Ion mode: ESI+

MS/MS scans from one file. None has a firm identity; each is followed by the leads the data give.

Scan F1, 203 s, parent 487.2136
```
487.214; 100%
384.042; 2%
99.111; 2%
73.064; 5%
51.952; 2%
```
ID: Composition C21H36NaO11+; not identified further. This ion alone may not settle the call.

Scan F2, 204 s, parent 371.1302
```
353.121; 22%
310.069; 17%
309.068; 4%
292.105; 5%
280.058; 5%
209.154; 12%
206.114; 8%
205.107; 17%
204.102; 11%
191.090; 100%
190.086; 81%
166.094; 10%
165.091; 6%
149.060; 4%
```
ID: Losses from the precursor: H2O to 353.121. Candidate ion formulas, none certain: C15H24N4O3PS+ (score 0.15, explains 70%).

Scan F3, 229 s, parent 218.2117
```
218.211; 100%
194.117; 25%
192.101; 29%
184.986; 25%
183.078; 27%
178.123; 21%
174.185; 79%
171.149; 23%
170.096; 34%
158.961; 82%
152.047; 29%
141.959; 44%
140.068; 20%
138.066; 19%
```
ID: Ion formula probably C12H28NO2+. Some main peaks are unassigned, so the spectrum may be mixed.

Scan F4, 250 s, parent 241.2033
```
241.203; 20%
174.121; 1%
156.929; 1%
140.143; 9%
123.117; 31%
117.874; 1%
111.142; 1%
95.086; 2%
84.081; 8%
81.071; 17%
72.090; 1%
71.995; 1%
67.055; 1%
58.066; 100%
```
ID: Small ions: 140.143 C9H18N+, 84.081 C5H10N+.

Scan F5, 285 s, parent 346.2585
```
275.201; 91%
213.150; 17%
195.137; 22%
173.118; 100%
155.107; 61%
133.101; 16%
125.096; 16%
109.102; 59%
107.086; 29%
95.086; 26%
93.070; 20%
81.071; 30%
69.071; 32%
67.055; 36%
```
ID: Likely formula C18H32O5 ([M+NH4]+, ion C18H36NO5+). (p = 0.81).
Peak formulas, by exact mass: m/z 67.055 C5H7+; m/z 69.071 C5H9+; m/z 81.071 C6H9+; m/z 93.070 C7H9+; m/z 95.086 C7H11+; m/z 107.086 C8H11+; m/z 109.102 C8H13+; m/z 125.096 C8H13O+; m/z 133.101 C10H13+; m/z 155.107 C9H15O2+; m/z 173.118 C9H17O3+; m/z 213.150 C12H21O3+; m/z 275.201 C18H27O2+ loss of H9NO3

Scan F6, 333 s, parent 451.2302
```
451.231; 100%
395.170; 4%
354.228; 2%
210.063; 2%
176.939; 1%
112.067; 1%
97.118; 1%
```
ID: Ion formula probably C22H36NaO8+.

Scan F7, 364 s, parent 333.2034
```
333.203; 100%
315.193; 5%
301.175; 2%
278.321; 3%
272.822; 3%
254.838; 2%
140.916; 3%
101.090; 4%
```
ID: Ion formula probably C18H30NaO4+. This ion alone may not settle the call.

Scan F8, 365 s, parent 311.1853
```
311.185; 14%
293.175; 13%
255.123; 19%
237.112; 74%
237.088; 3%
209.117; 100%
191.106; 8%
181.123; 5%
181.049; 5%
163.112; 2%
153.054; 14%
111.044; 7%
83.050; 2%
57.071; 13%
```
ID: Likely formula C17H26O5 ([M+H]+, ion C17H27O5+). (p = 0.89).
Peak formulas, by exact mass: m/z 57.071 C4H9+; m/z 111.044 C6H7O2+; m/z 153.054 C8H9O3+; m/z 181.049 C9H9O4+; m/z 181.123 C11H17O2+; m/z 191.106 C12H15O2+; m/z 209.117 C12H17O3+; m/z 237.112 C13H17O4+ loss of C4H10O; m/z 255.123 C13H19O5+ loss of C4H8; m/z 293.175 C17H25O4+ loss of H2O; m/z 311.185 C17H27O5+ (precursor)

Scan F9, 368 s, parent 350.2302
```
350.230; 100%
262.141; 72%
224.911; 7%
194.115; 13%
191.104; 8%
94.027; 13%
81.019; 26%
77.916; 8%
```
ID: Likely formula C18H33NO4 ([M+Na]+, ion C18H33NNaO4+). (p = 0.74).
Peak formulas, by exact mass: m/z 81.019 CH5O4+; m/z 94.027 C3H5NNaO+; m/z 191.104 C10H16NaO2+; m/z 262.141 C13H21NNaO3+ loss of C5H12O; m/z 350.230 C18H33NNaO4+ (precursor)
Candidates for C18H33NO4 [M+Na]+, with the chance of each: CCCCCC=CCC(=CCCCCCCCC(=O)O)N(O)O 7%; 9-hydroxy-10-nitrooctadec-12-enal, CCCCCC=CCC(C(O)CCCCCCCC=O)[N+](=O)[O-] 5%; other 88%

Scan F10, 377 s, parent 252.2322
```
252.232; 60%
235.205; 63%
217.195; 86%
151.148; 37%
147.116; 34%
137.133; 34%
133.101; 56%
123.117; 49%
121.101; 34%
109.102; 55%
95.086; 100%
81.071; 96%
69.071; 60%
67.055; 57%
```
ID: Tentatively the lipid FA 16:2 amide (C16H29NO, [M+H]+). (p = 0.53).
Peak formulas, by exact mass: m/z 67.055 C5H7+; m/z 69.071 C5H9+; m/z 81.071 C6H9+; m/z 95.086 C7H11+; m/z 109.102 C8H13+; m/z 121.101 C9H13+; m/z 123.117 C9H15+; m/z 133.101 C10H13+; m/z 137.133 C10H17+; m/z 151.148 C11H19+; m/z 217.195 C16H25+ loss of H2O + NH3; m/z 235.205 C16H27O+ loss of NH3; m/z 252.232 C16H30NO+ (precursor)

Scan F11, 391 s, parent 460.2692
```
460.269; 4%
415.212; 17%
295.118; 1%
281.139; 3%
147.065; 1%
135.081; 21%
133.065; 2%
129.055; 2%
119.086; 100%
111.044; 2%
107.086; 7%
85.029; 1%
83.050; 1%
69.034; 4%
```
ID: Losses from the precursor: C2H7N to 415.212. Candidate ion formulas, none certain: C26H38NO6+ (score 0.89, explains 100%). Assuming C26H38NO6+: fragments: 415.212 C24H31O6+, 135.081 C9H11O+, 119.086 C9H11+, 107.086 C8H11+, 69.034 C4H5O+.

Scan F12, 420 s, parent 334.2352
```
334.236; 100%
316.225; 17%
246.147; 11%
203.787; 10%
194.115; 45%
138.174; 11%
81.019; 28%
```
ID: Losses from the precursor: H2O to 316.225. Candidate ion formulas, none certain: C18H33NNaO3+ (score 0.13, explains 75%).

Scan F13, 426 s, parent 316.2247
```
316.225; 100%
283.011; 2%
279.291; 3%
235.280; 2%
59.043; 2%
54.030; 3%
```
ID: Composition C18H31NNaO2+; not identified further. This ion alone may not settle the call.

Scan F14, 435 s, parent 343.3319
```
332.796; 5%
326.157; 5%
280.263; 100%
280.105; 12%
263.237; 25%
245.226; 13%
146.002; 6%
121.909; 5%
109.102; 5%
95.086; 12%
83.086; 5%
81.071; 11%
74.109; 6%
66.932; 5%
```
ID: Small ions: 95.086 C7H11+, 81.071 C6H9+. Candidate ion formulas, none certain: C20H43N2O2+ (score 0.34, explains 40%).

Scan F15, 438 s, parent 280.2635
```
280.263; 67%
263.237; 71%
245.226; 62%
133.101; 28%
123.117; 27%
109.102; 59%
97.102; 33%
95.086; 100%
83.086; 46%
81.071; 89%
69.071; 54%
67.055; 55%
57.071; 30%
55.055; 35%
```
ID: Tentatively the lipid FA 18:2 amide (C18H33NO, [M+H]+). (p = 0.66).
Peak formulas, by exact mass: m/z 55.055 C4H7+; m/z 57.071 C4H9+; m/z 67.055 C5H7+; m/z 69.071 C5H9+; m/z 81.071 C6H9+; m/z 83.086 C6H11+; m/z 95.086 C7H11+; m/z 97.102 C7H13+; m/z 109.102 C8H13+; m/z 123.117 C9H15+; m/z 133.101 C10H13+; m/z 245.226 C18H29+ loss of H2O + NH3; m/z 263.237 C18H31O+ loss of NH3; m/z 280.263 C18H34NO+ (precursor)

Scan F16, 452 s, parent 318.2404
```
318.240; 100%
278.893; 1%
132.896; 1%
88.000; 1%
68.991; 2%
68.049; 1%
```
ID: Composition C18H33NNaO2+; not identified further. This ion alone may not settle the call.

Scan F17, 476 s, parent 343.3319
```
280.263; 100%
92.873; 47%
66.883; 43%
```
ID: Composition C20H43N2O2+; not identified further.

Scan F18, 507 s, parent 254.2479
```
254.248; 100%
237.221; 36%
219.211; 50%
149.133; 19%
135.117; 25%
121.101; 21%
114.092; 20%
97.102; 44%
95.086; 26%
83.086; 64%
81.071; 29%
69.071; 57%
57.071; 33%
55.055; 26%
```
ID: Likely formula C16H31NO ([M+H]+, ion C16H32NO+). Likely class: Fatty Acyls. (p = 0.75).
Peak formulas, by exact mass: m/z 55.055 C4H7+; m/z 57.071 C4H9+; m/z 69.071 C5H9+; m/z 81.071 C6H9+; m/z 83.086 C6H11+; m/z 95.086 C7H11+; m/z 97.102 C7H13+; m/z 114.092 C6H12NO+; m/z 121.101 C9H13+; m/z 135.117 C10H15+; m/z 219.211 C16H27+ loss of H2O + NH3; m/z 237.221 C16H29O+ loss of NH3; m/z 254.248 C16H32NO+ (precursor)

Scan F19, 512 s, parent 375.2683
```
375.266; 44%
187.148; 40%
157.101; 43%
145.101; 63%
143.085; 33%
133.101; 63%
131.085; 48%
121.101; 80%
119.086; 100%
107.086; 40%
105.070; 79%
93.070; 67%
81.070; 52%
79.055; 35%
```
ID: Ion formula probably C27H35O+. (p = 0.74).
Peak formulas, by exact mass: m/z 79.055 C6H7+; m/z 81.070 C6H9+; m/z 93.070 C7H9+; m/z 105.070 C8H9+; m/z 107.086 C8H11+; m/z 119.086 C9H11+; m/z 121.101 C9H13+; m/z 131.085 C10H11+; m/z 133.101 C10H13+; m/z 143.085 C11H11+; m/z 145.101 C11H13+; m/z 157.101 C12H13+; m/z 187.148 C14H19+; m/z 375.266 C27H35O+ (precursor)
Candidates, with the chance of each: 3-hydroxy-10'-apo-alpha-carotenal, CC(C=CC=O)=CC=CC=C(C)C=CC=C(C)C=CC1C(C)=CC(O)CC1(C)C as [M+H-H2O]+ 13%; CC(C=CC=O)=CC=CC=C(C)C=CC=C(C)C=CC1C(C)=CC=CC1(C)C as [M+H]+ (in silico) 9%; other 78%

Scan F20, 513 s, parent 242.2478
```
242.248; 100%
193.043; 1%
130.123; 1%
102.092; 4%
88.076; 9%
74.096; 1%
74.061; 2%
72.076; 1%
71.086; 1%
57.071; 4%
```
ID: Tentatively Pentadecanamide, CCCCCCCCCCCCCCC(N)=O or a related isomer (C15H31NO, [M+H]+). Likely class: Fatty Acyls. (p = 0.52).
Peak formulas, by exact mass: m/z 57.071 C4H9+; m/z 71.086 C5H11+; m/z 74.061 C3H8NO+; m/z 74.096 C4H12N+; m/z 88.076 C4H10NO+; m/z 102.092 C5H12NO+; m/z 130.123 C7H16NO+; m/z 242.248 C15H32NO+ (precursor)
Candidates for C15H31NO [M+H]+, with the chance of each: Pentadecanamide, CCCCCCCCCCCCCCC(N)=O 29%; other 71%

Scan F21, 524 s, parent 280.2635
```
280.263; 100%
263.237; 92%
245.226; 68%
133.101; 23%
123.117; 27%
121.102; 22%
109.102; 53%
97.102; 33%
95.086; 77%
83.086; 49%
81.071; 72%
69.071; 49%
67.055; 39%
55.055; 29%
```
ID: Tentatively the lipid FA 18:2 amide (C18H33NO, [M+H]+). (p = 0.66).
Peak formulas, by exact mass: m/z 55.055 C4H7+; m/z 67.055 C5H7+; m/z 69.071 C5H9+; m/z 81.071 C6H9+; m/z 83.086 C6H11+; m/z 95.086 C7H11+; m/z 97.102 C7H13+; m/z 109.102 C8H13+; m/z 121.102 C9H13+; m/z 123.117 C9H15+; m/z 133.101 C10H13+; m/z 245.226 C18H29+ loss of H2O + NH3; m/z 263.237 C18H31O+ loss of NH3; m/z 280.263 C18H34NO+ (precursor)

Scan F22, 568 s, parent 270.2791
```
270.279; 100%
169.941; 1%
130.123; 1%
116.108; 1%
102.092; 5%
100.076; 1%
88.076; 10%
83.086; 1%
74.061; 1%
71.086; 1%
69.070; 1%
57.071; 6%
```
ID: Tentatively Heptadecanamide, CCCCCCCCCCCCCCCCC(N)=O or a related isomer (C17H35NO, [M+H]+). (p = 0.59).
Peak formulas, by exact mass: m/z 57.071 C4H9+; m/z 69.070 C5H9+; m/z 71.086 C5H11+; m/z 74.061 C3H8NO+; m/z 83.086 C6H11+; m/z 88.076 C4H10NO+; m/z 100.076 C5H10NO+; m/z 102.092 C5H12NO+; m/z 116.108 C6H14NO+; m/z 130.123 C7H16NO+; m/z 270.279 C17H36NO+ (precursor)
Candidates for C17H35NO [M+H]+, with the chance of each: Heptadecanamide, CCCCCCCCCCCCCCCCC(N)=O 59%; other 41%

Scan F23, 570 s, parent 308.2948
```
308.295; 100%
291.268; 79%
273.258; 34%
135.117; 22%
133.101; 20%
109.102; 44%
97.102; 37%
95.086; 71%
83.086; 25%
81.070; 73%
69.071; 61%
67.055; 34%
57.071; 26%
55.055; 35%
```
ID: Likely formula C20H37NO ([M+H]+, ion C20H38NO+). (p = 0.85).
Peak formulas, by exact mass: m/z 55.055 C4H7+; m/z 57.071 C4H9+; m/z 67.055 C5H7+; m/z 69.071 C5H9+; m/z 81.070 C6H9+; m/z 83.086 C6H11+; m/z 95.086 C7H11+; m/z 97.102 C7H13+; m/z 109.102 C8H13+; m/z 133.101 C10H13+; m/z 135.117 C10H15+; m/z 273.258 C20H33+ loss of H2O + NH3; m/z 291.268 C20H35O+ loss of NH3; m/z 308.295 C20H38NO+ (precursor)

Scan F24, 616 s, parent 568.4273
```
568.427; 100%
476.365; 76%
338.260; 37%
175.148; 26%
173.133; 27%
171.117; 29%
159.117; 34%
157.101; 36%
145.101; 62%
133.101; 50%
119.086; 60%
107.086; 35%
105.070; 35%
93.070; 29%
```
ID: Small ions: 173.133 C13H17+, 171.117 C13H15+, 159.117 C12H15+, 157.101 C12H13+, 145.101 C11H13+, 133.101 C10H13+, 119.086 C9H11+, 107.086 C8H11+, 105.070 C8H9+, 93.070 C7H9+. Candidate ion formulas, none certain: C36H59NO2P+ (score 0.13, explains 100%).

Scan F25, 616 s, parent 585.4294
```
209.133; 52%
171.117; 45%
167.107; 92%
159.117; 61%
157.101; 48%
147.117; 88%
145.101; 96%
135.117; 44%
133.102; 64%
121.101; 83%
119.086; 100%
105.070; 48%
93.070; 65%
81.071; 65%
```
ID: [M+H]+ of C40H56O3; best candidate, uncertain: Antheraxanthin, CC(C=CC=C(C)C=CC1=C(C)CC(O)CC1(C)C)=CC=CC=C(C)C=CC=C(C)C=CC12OC1(C)CC(O)CC2(C)C. Likely class: Prenol lipids. (p = 0.51).
Peak formulas, by exact mass: m/z 81.071 C6H9+; m/z 93.070 C7H9+; m/z 105.070 C8H9+; m/z 119.086 C9H11+; m/z 121.101 C9H13+; m/z 133.102 C10H13+; m/z 135.117 C10H15+; m/z 145.101 C11H13+; m/z 147.117 C11H15+; m/z 157.101 C12H13+; m/z 159.117 C12H15+; m/z 167.107 C10H15O2+; m/z 171.117 C13H15+; m/z 209.133 C16H17+
Candidates for C40H56O3 [M+H]+, with the chance of each: Antheraxanthin, CC(C=CC=C(C)C=CC1=C(C)CC(O)CC1(C)C)=CC=CC=C(C)C=CC=C(C)C=CC12OC1(C)CC(O)CC2(C)C 51%; Flavoxanthin, CC(C=CC=C(C)C=CC1C(C)=CC(O)CC1(C)C)=CC=CC=C(C)C=CC=C(C)C1C=C2C(C)(C)CC(O)CC2(C)O1 14%; CC(C=CC=C(C)C=CC1C(C)=CC(O)CC1(C)C)=CC=CC=C(C)C=CC=C(C)C=CC1(O)C(C)=CC(O)CC1(C)C 7%; other 28%

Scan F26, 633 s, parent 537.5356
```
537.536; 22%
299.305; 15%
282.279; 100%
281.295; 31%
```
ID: Likely N-[2-(hexadecanoylamino)ethyl]hexadecanamide, CCCCCCCCCCCCCCCC(=O)NCCNC(=O)CCCCCCCCCCCCCCC or a close isomer (C34H68N2O2, [M+H]+). Likely class: Fatty Acyls. (p = 0.73).
Peak formulas, by exact mass: m/z 281.295 C18H37N2+; m/z 282.279 C18H36NO+; m/z 299.305 C18H39N2O+; m/z 537.536 C34H69N2O2+ (precursor)
Candidates for C34H68N2O2 [M+H]+, with the chance of each: N-[2-(hexadecanoylamino)ethyl]hexadecanamide, CCCCCCCCCCCCCCCC(=O)NCCNC(=O)CCCCCCCCCCCCCCC 73%; 2-hexyl-N-[2-(2-hexyldecanoylamino)ethyl]decanamide, CCCCCCCCC(CCCCCC)C(=O)NCCNC(=O)C(CCCCCC)CCCCCCCC 4%; other 23%

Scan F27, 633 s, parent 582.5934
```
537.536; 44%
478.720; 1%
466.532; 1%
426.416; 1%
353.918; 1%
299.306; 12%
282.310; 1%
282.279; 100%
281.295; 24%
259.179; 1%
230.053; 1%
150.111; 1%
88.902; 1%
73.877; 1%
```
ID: Tentatively N-[2-(hexadecanoylamino)ethyl]octadecanamide, CCCCCCCCCCCCCCCCCC(=O)NCCNC(=O)CCCCCCCCCCCCCCC or a related isomer (C36H72N2O2, [M+NH4]+). (p = 0.63).
Peak formulas, by exact mass: m/z 281.295 C18H37N2+; m/z 282.279 C18H36NO+; m/z 299.306 C18H39N2O+; m/z 537.536 C34H69N2O2+ loss of C2H7N
Candidates for C36H72N2O2 [M+NH4]+, with the chance of each: N-[2-(hexadecanoylamino)ethyl]octadecanamide, CCCCCCCCCCCCCCCCCC(=O)NCCNC(=O)CCCCCCCCCCCCCCC 63%; other 37%

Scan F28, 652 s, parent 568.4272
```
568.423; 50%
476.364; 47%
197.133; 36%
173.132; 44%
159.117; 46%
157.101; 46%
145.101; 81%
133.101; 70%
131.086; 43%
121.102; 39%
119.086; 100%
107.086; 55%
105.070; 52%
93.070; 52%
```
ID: Small ions: 173.132 C13H17+, 159.117 C12H15+, 157.101 C12H13+, 145.101 C11H13+, 133.101 C10H13+, 131.086 C10H11+, 121.102 C9H13+, 119.086 C9H11+, 107.086 C8H11+, 105.070 C8H9+, 93.070 C7H9+.

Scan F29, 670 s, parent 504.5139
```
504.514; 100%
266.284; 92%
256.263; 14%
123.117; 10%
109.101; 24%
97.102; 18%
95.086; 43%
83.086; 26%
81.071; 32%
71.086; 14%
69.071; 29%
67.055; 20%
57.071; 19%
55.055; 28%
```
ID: Tentatively N-[(9Z,12Z)-octadeca-9,12-dienyl]hexadecanamide, CCCCCC=CCC=CCCCCCCCCNC(=O)CCCCCCCCCCCCCCC or a related isomer (C34H65NO, [M+H]+). (p = 0.54).
Peak formulas, by exact mass: m/z 55.055 C4H7+; m/z 57.071 C4H9+; m/z 67.055 C5H7+; m/z 69.071 C5H9+; m/z 71.086 C5H11+; m/z 81.071 C6H9+; m/z 83.086 C6H11+; m/z 95.086 C7H11+; m/z 97.102 C7H13+; m/z 109.101 C8H13+; m/z 123.117 C9H15+; m/z 266.284 C18H36N+; m/z 504.514 C34H66NO+ (precursor)
Candidates, with the chance of each: N-[(9Z,12Z)-octadeca-9,12-dienyl]hexadecanamide, CCCCCC=CCC=CCCCCCCCCNC(=O)CCCCCCCCCCCCCCC as [M+H]+ 54%; N-[(Z)-18-hydroxyoctadec-9-enyl]hexadecanamide, CCCCCCCCCCCCCCCC(=O)NCCCCCCCCC=CCCCCCCCCO as [M+H-H2O]+ 5%; N-[(E,2S,3R)-3-hydroxyoctadec-4-en-2-yl]hexadecanamide, CCCCCCCCCCCCCC=CC(O)C(C)NC(=O)CCCCCCCCCCCCCCC as [M+H-H2O]+ 4%; other 37%

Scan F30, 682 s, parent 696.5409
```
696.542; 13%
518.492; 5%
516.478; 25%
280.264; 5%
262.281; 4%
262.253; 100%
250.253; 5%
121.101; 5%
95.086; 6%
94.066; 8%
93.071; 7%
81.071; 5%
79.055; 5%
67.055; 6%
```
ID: Tentatively the lipid HexCer 34:3;O2 (C40H73NO8, [M+H]+). (p = 0.55).
Peak formulas, by exact mass: m/z 67.055 C5H7+; m/z 79.055 C6H7+; m/z 81.071 C6H9+; m/z 93.071 C7H9+; m/z 94.066 C6H8N+; m/z 95.086 C7H11+; m/z 121.101 C9H13+; m/z 250.253 C17H32N+; m/z 262.253 C18H32N+; m/z 280.264 C18H34NO+; m/z 516.478 C34H62NO2+; m/z 696.542 C40H74NO8+ (precursor)

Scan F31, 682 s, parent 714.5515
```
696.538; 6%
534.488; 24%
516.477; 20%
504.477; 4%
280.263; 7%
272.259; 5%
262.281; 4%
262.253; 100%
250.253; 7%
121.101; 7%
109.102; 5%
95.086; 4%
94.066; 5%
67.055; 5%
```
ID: Tentatively the lipid HexCer 34:2;O3 (C40H75NO9, [M+H]+). (p = 0.61).
Peak formulas, by exact mass: m/z 67.055 C5H7+; m/z 94.066 C6H8N+; m/z 95.086 C7H11+; m/z 109.102 C8H13+; m/z 121.101 C9H13+; m/z 250.253 C17H32N+; m/z 262.253 C18H32N+; m/z 272.259 C16H34NO2+; m/z 280.263 C18H34NO+; m/z 504.477 C33H62NO2+; m/z 516.477 C34H62NO2+; m/z 534.488 C34H64NO3+
